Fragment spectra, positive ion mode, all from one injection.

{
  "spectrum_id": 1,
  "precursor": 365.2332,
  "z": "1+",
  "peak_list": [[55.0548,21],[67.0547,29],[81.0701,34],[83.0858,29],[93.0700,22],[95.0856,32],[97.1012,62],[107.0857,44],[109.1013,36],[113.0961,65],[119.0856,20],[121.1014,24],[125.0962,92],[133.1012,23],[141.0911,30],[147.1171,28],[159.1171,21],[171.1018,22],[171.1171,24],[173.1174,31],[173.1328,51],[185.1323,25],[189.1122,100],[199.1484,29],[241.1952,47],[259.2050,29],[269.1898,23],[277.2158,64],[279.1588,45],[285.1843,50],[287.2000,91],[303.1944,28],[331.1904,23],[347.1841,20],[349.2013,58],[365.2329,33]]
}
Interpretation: Tentative formulas, best first: C21H33O5+ (100% of fragment height). If C21H33O5+: main product ions: 349.2013 C20H29O5+, 331.1904 C20H27O4+, 303.1944 C19H27O3+, 287.2000 C19H27O2+, 285.1843 C19H25O2+, 279.1588 C16H23O4+, 277.2158 C18H29O2+, 269.1898 C19H25O+, 259.2050 C18H27O+, 241.1952 C18H25+, 199.1484 C15H19+, 189.1122 C9H17O4+, 185.1323 C14H17+, 173.1328 C13H17+, 173.1174 C9H17O3+, 171.1171 C13H15+, 171.1018 C9H15O3+, 159.1171 C12H15+, 147.1171 C11H15+, 141.0911 C8H13O2+, 133.1012 C10H13+, 125.0962 C8H13O+, 121.1014 C9H13+, 119.0856 C9H11+, 113.0961 C7H13O+, 109.1013 C8H13+, 107.0857 C8H11+, 97.1012 C7H13+, 95.0856 C7H11+, 93.0700 C7H9+, 83.0858 C6H11+, 81.0701 C6H9+, 67.0547 C5H7+, 55.0548 C4H7+. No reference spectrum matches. Observed at 244 s.

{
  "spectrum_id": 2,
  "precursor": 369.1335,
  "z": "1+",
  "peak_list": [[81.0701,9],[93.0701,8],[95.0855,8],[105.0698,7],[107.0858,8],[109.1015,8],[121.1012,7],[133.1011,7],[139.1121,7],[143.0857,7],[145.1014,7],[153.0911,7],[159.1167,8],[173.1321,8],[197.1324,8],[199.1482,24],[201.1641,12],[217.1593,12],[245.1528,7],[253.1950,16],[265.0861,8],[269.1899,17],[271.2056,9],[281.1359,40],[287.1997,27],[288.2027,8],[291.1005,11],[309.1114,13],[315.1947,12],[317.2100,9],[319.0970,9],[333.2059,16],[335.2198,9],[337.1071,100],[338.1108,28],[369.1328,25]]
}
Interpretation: Ion formula probably C21H21O6+. Observed at 245 s.

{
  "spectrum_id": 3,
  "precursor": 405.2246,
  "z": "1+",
  "peak_list": [[55.0548,6,"C4H7+"],[67.0546,17,"C5H7+"],[71.0860,3,"C5H11+"],[79.0546,7,"C6H7+"],[81.0701,8,"C6H9+"],[83.0857,7,"C6H11+"],[91.0545,5,"C7H7+"],[93.0700,5,"C7H9+"],[95.0855,7,"C7H11+"],[97.1012,12,"C7H13+"],[105.0335,3,"C7H5O+"],[107.0855,8,"C8H11+"],[109.1013,34,"C8H13+"],[119.0854,4,"C9H11+"],[125.0962,15,"C8H13O+"],[137.0596,9,"C8H9O2+"],[137.0964,4,"C9H13O+"],[143.1068,4,"C8H15O2+"],[147.0442,3,"C9H7O2+"],[155.1066,12,"C9H15O2+"],[158.9913,3],[167.0705,7,"C9H11O3+"],[173.1173,18,"C9H17O3+"],[179.0705,4,"C10H11O3+"],[189.1127,3,"C9H17O4+"],[199.1328,8,"C11H19O3+"],[203.0701,3,"C12H11O3+"],[217.1437,29,"C11H21O4+ loss of C10H13NaO2"],[229.1437,40,"C12H21O4+ loss of C9H13NaO2"],[277.2158,3,"C18H29O2+ loss of C3H5NaO4"],[279.1960,3,"C17H27O3+ loss of C4H7NaO3"],[353.2335,8,"C20H33O5+ loss of CHNaO"],[371.2434,50],[373.1986,13,"C20H30NaO5+ loss of CH4O"],[374.2025,3],[405.2257,100,"C21H34NaO6+ (precursor)"]]
}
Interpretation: Likely formula C21H34O6 ([M+Na]+, ion C21H34NaO6+). Observed at 245 s.

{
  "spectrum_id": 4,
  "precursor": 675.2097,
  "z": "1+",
  "peak_list": [[107.0492,6,"C7H7O+"],[121.0284,37,"C7H5O2+"],[122.0320,3],[157.0647,2],[167.0703,20,"C9H11O3+"],[181.0495,9,"C9H9O4+"],[185.0596,2],[191.0337,2],[211.1331,4],[217.0861,4],[230.0581,2],[233.0797,4],[245.0808,100,"C14H13O4+"],[246.0847,12],[247.0746,1],[279.1010,2],[292.0723,1],[293.2105,1],[307.0948,4,"C19H15O4+"],[324.0988,2],[335.0914,2],[337.0714,1],[339.1232,5,"C20H19O5+"],[340.1269,2],[341.2670,2],[347.1832,5],[349.1987,2],[351.2141,3],[352.0927,2],[367.1180,12,"C21H19O6+"],[368.1232,4],[384.1210,3],[399.1441,12,"C22H23O7+"],[400.1474,3],[417.1527,4],[537.1821,3]]
}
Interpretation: Ion formula probably C36H35O13+. Observed at 245 s.

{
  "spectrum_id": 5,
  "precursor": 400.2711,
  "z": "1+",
  "peak_list": [[81.0702,11,"C6H9+"],[95.0857,14,"C7H11+"],[107.0493,17,"C7H7O+"],[107.0856,15,"C8H11+"],[109.1011,12,"C8H13+"],[113.0962,38,"C7H13O+"],[119.0854,10,"C9H11+"],[121.0285,9,"C7H5O2+"],[121.1013,10,"C9H13+"],[131.0854,9,"C10H11+"],[133.1011,11,"C10H13+"],[141.0909,17,"C8H13O2+"],[147.1170,11,"C11H15+"],[151.1115,16,"C10H15O+"],[167.0704,40,"C9H11O3+"],[171.1164,12,"C13H15+"],[173.1324,27,"C13H17+"],[181.0498,10,"C9H9O4+"],[183.1170,13,"C14H15+"],[185.1321,13,"C14H17+"],[199.1484,23,"C15H19+"],[217.1223,10,"C14H17O2+ loss of C7H21NO4"],[217.1587,11,"C15H21O+ loss of C6H17NO5"],[241.1948,26,"C18H25+ loss of C3H13NO6"],[245.0804,11],[259.2048,18,"C18H27O+ loss of C3H11NO5"],[269.1900,30,"C19H25O+ loss of C2H13NO5"],[279.1580,18],[287.2000,100,"C19H27O2+ loss of C2H11NO4"],[288.2035,18],[305.2107,18,"C19H29O3+ loss of C2H9NO3"],[315.1957,10,"C20H27O3+ loss of CH11NO3"],[333.2053,10,"C20H29O4+ loss of CH9NO2"],[365.2329,35,"C21H33O5+ loss of H2O + NH3"],[366.2360,10],[367.1164,12]]
}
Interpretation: Ion formula probably C21H38NO6+. Another ion of the same compound would help confirm this. Observed at 245 s.

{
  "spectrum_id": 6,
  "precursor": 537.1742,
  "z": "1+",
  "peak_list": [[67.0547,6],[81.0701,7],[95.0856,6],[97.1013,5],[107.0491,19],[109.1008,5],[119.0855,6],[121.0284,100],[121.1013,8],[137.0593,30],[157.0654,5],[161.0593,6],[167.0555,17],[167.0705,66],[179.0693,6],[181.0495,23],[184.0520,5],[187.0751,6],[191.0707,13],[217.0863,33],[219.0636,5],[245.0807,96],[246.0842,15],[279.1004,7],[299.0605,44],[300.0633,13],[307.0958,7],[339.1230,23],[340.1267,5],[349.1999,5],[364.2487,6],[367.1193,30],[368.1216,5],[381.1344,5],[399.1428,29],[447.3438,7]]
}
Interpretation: Small ions: 121.1013 C9H13+, 119.0855 C9H11+, 109.1008 C8H13+, 97.1013 C7H13+, 95.0856 C7H11+, 81.0701 C6H9+, 67.0547 C5H7+. No confident formula. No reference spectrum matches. Observed at 246 s.

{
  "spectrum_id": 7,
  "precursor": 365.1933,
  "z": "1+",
  "peak_list": [[81.0700,15,"C6H9+"],[83.0857,8,"C6H11+"],[95.0856,16,"C7H11+"],[97.1012,12,"C7H13+"],[107.0855,13,"C8H11+"],[109.1013,12,"C8H13+"],[121.1009,10,"C9H13+"],[125.0962,14,"C8H13O+"],[135.0807,9,"C9H11O+"],[147.1171,10,"C11H15+"],[149.0964,11,"C10H13O+"],[159.1161,8,"C12H15+"],[167.0704,14,"C9H11O3+ loss of C11H18O3"],[167.1067,10,"C10H15O2+ loss of C10H14O4"],[168.0741,8],[173.1173,10,"C9H17O3+ loss of C11H12O3"],[173.1327,9,"C13H17+ loss of C7H12O6"],[189.1121,19,"C9H17O4+ loss of C11H12O2"],[195.0995,12],[205.0836,16],[217.1225,12,"C14H17O2+ loss of C6H12O4"],[237.1632,12,"C18H21+ loss of C2H8O6"],[255.1742,12,"C18H23O+ loss of C2H6O5"],[263.1255,16],[267.1758,8,"C19H23O+ loss of CH6O5"],[269.1889,9,"C19H25O+ loss of CH4O5"],[273.1856,10,"C18H25O2+ loss of C2H4O4"],[285.1845,25,"C19H25O2+ loss of CH4O4"],[287.1996,15,"C19H27O2+ loss of CH2O4"],[301.1797,11,"C19H25O3+ loss of CH2O2 + H2O"],[303.1947,15,"C19H27O3+ loss of CH2O3"],[319.1904,11,"C19H27O4+ loss of CH2O2"],[331.1899,17],[347.1851,16,"C20H27O5+ loss of H2O"],[349.2013,14],[365.1939,100,"C20H29O6+ (precursor)"]]
}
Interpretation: Ion formula probably C20H29O6+. This spectrum alone may not be enough to confirm it. Observed at 246 s.

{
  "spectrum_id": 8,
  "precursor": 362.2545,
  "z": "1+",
  "peak_list": [[55.0548,13,"C4H7+"],[57.0704,20,"C4H9+"],[67.0546,30,"C5H7+"],[69.0703,15,"C5H9+"],[71.0495,8,"C4H7O+"],[79.0545,21,"C6H7+"],[81.0338,11,"C5H5O+"],[81.0701,28,"C6H9+"],[83.0494,16,"C5H7O+"],[83.0857,13,"C6H11+"],[85.0650,8,"C5H9O+"],[91.0544,12,"C7H7+"],[93.0700,28,"C7H9+"],[95.0492,12,"C6H7O+"],[95.0857,23,"C7H11+"],[97.1013,12,"C7H13+"],[105.0699,9,"C8H9+"],[107.0855,14,"C8H11+"],[109.1013,21,"C8H13+"],[111.0804,10,"C7H11O+"],[119.0856,11,"C9H11+"],[121.1013,14,"C9H13+"],[123.0806,8,"C8H11O+"],[125.0962,14,"C8H13O+"],[133.1012,10,"C10H13+"],[135.0806,9,"C9H11O+"],[137.0962,10,"C9H13O+"],[139.0756,10,"C8H11O2+"],[139.1117,21,"C9H15O+"],[147.1170,9,"C11H15+"],[149.0235,11,"C8H5O3+"],[155.1067,9,"C9H15O2+"],[167.0704,100,"C9H11O3+ loss of C9H25NO3"],[173.1175,11,"C9H17O3+ loss of C9H19NO3"],[291.1950,9,"C18H27O3+ loss of H9NO3"],[293.2107,8]]
}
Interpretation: Ion formula probably C18H36NO6+. Another ion of the same compound would help confirm this. Observed at 246 s.

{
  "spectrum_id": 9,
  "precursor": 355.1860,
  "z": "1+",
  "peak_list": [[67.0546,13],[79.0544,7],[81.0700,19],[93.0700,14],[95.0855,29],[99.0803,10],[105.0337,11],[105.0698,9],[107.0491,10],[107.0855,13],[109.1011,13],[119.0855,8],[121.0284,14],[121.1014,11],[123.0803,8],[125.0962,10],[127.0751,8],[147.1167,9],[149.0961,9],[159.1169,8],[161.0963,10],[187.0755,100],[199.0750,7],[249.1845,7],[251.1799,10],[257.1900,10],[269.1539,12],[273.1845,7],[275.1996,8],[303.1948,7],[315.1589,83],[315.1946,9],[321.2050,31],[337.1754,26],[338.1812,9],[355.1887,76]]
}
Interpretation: Reads as calcium adduct ion (CaC17H33NO2S+). Observed at 247 s.

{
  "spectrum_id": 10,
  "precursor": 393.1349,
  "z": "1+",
  "peak_list": [[57.0704,2],[67.0547,3],[71.0858,3],[79.0544,2],[81.0700,3],[83.0855,2],[91.0542,1],[93.0697,1],[95.0857,4,"C7H11+"],[97.0651,2],[105.0700,1],[107.0490,2],[107.0856,2],[109.1013,3],[119.0859,1],[123.0803,1],[123.1168,2],[125.0962,2],[133.1008,2],[149.0236,6,"C8H5O3+"],[150.0264,4],[167.0334,1],[179.0340,100,"C9H7O4+"],[180.0370,11],[197.0444,9,"C9H9O5+ loss of C14H12O"],[205.0494,4],[299.0910,35,"C17H15O5+ loss of C6H6O"],[300.0942,8],[317.2115,2],[333.1709,4],[351.1848,2],[353.1728,3],[393.1407,9]]
}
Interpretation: Likely formula C23H20O6 ([M+H]+, ion C23H21O6+). Class: Diarylheptanoids. Observed at 247 s.
Possible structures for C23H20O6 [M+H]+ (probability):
COc1cc(O)c(Cc2ccccc2O)c(O)c1C(=O)C=Cc1ccc(O)cc1: 7%
COc1cc(O)c(Cc2ccccc2O)c2c1C(=O)CC(c1ccc(O)cc1)O2 (in silico): 4%
Methylphelligrin B, COc1cc(O)c2c(c1Cc1ccccc1O)OC(c1ccc(O)cc1)CC2=O: 4%
not listed: 85%

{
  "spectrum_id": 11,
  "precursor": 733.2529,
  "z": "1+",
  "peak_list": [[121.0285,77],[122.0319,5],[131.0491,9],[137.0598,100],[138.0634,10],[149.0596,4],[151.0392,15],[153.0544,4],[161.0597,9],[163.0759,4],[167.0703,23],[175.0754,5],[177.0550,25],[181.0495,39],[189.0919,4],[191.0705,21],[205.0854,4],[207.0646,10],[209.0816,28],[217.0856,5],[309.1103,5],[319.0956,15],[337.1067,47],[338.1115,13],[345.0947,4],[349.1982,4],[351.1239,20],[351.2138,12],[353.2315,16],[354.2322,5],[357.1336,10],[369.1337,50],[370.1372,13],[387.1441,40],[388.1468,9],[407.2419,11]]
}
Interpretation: Tentative formulas, best first: C27H45N2O21+ (100% of fragment height). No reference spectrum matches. Observed at 248 s.

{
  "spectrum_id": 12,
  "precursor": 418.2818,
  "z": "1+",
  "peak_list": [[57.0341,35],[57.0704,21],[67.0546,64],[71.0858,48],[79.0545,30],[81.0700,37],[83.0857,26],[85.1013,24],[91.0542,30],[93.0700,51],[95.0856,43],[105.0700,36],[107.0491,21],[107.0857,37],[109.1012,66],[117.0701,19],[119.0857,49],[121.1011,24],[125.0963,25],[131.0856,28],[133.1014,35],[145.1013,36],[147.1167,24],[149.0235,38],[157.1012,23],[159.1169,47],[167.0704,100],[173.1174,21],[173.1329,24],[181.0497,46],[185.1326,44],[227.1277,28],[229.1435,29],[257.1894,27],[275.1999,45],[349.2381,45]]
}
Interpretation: Small ions: 173.1329 C13H17+, 159.1169 C12H15+, 157.1012 C12H13+, 147.1167 C11H15+, 145.1013 C11H13+, 133.1014 C10H13+, 131.0856 C10H11+, 125.0963 C8H13O+, 121.1011 C9H13+, 119.0857 C9H11+, 117.0701 C9H9+, 109.1012 C8H13+, 107.0857 C8H11+, 105.0700 C8H9+, 95.0856 C7H11+, 93.0700 C7H9+, 91.0542 C7H7+, 85.1013 C6H13+, 83.0857 C6H11+, 81.0700 C6H9+, 79.0545 C6H7+, 71.0858 C5H11+, 67.0546 C5H7+, 57.0704 C4H9+, 57.0341 C3H5O+. Often a marker: 91.0542 (benzyl or tropylium); isomers are possible. Tentative formulas, best first: C21H40NO7+ (100% of fragment height). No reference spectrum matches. Observed at 250 s.

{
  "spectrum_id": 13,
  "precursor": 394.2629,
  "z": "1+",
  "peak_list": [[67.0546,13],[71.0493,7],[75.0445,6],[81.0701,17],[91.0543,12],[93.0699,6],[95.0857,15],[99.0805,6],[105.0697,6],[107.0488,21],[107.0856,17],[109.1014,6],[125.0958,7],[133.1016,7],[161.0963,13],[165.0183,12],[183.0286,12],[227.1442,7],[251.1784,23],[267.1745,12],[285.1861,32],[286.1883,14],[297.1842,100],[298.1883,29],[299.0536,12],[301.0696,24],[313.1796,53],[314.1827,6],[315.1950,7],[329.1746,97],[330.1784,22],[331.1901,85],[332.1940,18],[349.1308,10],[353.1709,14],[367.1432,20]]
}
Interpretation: Small ions: 133.1016 C10H13+, 109.1014 C8H13+, 107.0856 C8H11+, 105.0697 C8H9+, 95.0857 C7H11+, 93.0699 C7H9+, 91.0543 C7H7+, 81.0701 C6H9+, 75.0445 C3H7O2+, 71.0493 C4H7O+, 67.0546 C5H7+. No confident formula. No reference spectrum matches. Observed at 251 s.

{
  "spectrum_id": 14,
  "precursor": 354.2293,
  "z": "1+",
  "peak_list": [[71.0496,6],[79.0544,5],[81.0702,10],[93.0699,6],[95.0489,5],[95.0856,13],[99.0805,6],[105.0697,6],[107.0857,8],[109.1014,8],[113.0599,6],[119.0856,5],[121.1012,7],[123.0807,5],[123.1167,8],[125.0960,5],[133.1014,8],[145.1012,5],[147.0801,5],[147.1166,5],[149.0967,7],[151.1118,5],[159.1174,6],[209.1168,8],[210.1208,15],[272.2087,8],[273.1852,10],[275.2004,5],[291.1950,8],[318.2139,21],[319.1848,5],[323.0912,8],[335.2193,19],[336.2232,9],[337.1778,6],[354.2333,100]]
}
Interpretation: Small ions: 159.1174 C12H15+, 149.0967 C10H13O+, 147.1166 C11H15+, 145.1012 C11H13+, 133.1014 C10H13+, 123.1167 C9H15+, 123.0807 C8H11O+, 121.1012 C9H13+, 119.0856 C9H11+, 113.0599 C6H9O2+, 109.1014 C8H13+, 107.0857 C8H11+, 105.0697 C8H9+, 95.0856 C7H11+, 93.0699 C7H9+, 81.0702 C6H9+, 79.0544 C6H7+, 71.0496 C4H7O+. No confident formula. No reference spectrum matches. Observed at 252 s.

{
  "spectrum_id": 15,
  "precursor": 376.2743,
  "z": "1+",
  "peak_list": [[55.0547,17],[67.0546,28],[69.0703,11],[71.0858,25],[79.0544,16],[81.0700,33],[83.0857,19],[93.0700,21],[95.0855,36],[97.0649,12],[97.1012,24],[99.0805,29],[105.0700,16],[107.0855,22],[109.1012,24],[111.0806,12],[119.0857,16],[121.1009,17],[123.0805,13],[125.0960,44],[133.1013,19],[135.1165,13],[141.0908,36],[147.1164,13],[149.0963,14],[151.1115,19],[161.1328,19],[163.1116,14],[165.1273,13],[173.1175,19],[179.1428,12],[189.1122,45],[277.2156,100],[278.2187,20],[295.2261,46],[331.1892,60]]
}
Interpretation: Small ions: 161.1328 C12H17+, 149.0963 C10H13O+, 147.1164 C11H15+, 135.1165 C10H15+, 133.1013 C10H13+, 121.1009 C9H13+, 119.0857 C9H11+, 109.1012 C8H13+, 107.0855 C8H11+, 105.0700 C8H9+, 97.1012 C7H13+, 95.0855 C7H11+, 93.0700 C7H9+, 83.0857 C6H11+, 81.0700 C6H9+, 79.0544 C6H7+, 71.0858 C5H11+, 69.0703 C5H9+, 67.0546 C5H7+, 55.0547 C4H7+. No confident formula. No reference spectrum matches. Observed at 254 s.

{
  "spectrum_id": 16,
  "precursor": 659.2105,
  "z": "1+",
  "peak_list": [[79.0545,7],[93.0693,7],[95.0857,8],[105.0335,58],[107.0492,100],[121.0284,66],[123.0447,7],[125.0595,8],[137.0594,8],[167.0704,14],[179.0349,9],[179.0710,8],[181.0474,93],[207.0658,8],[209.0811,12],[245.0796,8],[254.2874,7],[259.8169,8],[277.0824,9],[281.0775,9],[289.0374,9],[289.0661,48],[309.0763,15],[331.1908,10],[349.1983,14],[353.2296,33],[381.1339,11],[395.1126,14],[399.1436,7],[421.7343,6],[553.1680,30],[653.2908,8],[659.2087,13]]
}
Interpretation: Small ions: 123.0447 C7H7O2+, 95.0857 C7H11+, 93.0693 C7H9+, 79.0545 C6H7+. No confident formula. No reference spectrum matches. Observed at 254 s.

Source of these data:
MS platform: Q Exactive
Run type: medium control
Material: bedding
Data set: ONR RatStudy
Keywords: Sleep Deprivation
Repository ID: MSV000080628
